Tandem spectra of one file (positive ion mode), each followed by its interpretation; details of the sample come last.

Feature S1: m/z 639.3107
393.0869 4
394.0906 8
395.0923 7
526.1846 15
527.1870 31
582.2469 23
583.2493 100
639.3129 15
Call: Losses from the precursor: C4H8 to 583.2493. Formula candidates: C31H47N2O12+ 0.19. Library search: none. Eluted at 1373 s.

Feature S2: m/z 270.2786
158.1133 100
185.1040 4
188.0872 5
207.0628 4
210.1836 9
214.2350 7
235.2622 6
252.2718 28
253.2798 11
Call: Best ion formula, uncertain: C17H36NO+. Some main peaks are unassigned, so the spectrum may be mixed. Eluted at 1381 s.

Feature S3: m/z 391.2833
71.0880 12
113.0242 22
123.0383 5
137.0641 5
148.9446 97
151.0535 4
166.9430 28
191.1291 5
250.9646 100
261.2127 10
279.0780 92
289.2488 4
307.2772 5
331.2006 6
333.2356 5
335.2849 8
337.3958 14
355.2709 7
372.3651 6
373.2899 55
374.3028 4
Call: Best ion formula, uncertain: C24H39O4+. Some main peaks are unassigned, so the spectrum may be mixed. Eluted at 1384 s.

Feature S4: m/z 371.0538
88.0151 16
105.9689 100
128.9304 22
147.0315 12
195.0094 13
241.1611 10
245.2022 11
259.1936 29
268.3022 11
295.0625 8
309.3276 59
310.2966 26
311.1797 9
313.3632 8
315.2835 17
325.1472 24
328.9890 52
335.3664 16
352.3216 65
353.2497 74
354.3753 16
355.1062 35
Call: Reads as metal adduct ion. A better scan would help confirm this. Eluted at 1385 s.

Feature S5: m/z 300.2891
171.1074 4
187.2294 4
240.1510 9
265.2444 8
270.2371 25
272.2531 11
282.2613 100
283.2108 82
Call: Composition C18H38NO2+; not identified further. Some main peaks are unassigned, so the spectrum may be mixed. Eluted at 1391 s.

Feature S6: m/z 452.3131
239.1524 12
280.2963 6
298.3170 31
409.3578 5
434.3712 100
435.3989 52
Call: Composition C22H47NO6P+; not identified further. A better scan would help confirm this. Some main peaks are unassigned, so the spectrum may be mixed. Eluted at 1395 s.

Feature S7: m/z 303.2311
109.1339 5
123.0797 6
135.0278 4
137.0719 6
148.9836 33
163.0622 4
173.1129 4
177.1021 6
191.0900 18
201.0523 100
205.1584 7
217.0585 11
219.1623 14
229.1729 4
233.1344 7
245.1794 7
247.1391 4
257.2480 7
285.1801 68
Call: Composition C20H31O2+; not identified further. A better scan would help confirm this. Some main peaks are unassigned, so the spectrum may be mixed. Eluted at 1399 s.

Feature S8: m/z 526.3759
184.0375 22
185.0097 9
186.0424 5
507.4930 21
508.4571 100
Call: Best ion formula, uncertain: C26H55NO7P+. The selected precursor is its M+2 isotope peak. Eluted at 1401 s.

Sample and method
Species: Homo sapiens
Instrument: LTQ Orbitrap Velos
Treatment: MERS-CoV delta4b mutant infection
Method: lipidomics, positive mode
Material: Calu-3 2B4 cells
Time: 0 hours
Dataset: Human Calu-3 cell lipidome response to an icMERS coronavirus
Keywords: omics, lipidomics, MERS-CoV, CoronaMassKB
